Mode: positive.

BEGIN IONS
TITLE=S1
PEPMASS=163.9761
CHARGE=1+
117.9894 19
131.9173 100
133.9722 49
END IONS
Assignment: Reads as inorganic or metal-containing ion. This scan alone may not settle the call. Estimated probability 0.67. Retention time: 1028 s.

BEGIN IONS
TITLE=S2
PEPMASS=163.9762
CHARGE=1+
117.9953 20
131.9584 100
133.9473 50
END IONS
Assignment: Reads as inorganic or metal-containing ion. This scan alone may not settle the call. Estimated probability 0.75. Retention time: 1029 s.

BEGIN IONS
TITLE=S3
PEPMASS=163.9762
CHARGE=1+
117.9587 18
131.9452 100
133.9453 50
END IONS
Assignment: Reads as inorganic or metal-containing ion. This scan alone may not settle the call. Estimated probability 0.63. Retention time: 1031 s.

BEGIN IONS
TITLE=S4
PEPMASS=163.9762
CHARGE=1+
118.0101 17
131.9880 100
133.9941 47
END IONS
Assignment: Reads as inorganic or metal-containing ion. This scan alone may not settle the call. Estimated probability 0.69. Retention time: 1032 s.

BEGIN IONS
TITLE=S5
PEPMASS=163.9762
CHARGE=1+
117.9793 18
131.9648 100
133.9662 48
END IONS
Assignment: Reads as inorganic or metal-containing ion. This scan alone may not settle the call. Estimated probability 0.74. Retention time: 1033 s.

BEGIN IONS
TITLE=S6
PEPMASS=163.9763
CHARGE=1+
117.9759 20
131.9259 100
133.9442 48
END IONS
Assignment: Reads as inorganic or metal-containing ion. This scan alone may not settle the call. Estimated probability 0.73. Retention time: 1034 s.

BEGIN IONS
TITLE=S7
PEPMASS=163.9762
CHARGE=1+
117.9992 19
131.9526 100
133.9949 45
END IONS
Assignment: Reads as inorganic or metal-containing ion. This scan alone may not settle the call. Estimated probability 0.54. Retention time: 1035 s.

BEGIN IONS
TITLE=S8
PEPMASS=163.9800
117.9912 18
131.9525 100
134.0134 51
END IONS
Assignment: Probably not a sample metabolite as such: iron adduct ion, FeC6H6NO+. This scan alone may not settle the call. Estimated probability 0.89. Retention time: 1036 s.

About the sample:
MS platform: LTQ Orbitrap Velos (Thermo Scientific)
Sample: run type: pooled QC
Project: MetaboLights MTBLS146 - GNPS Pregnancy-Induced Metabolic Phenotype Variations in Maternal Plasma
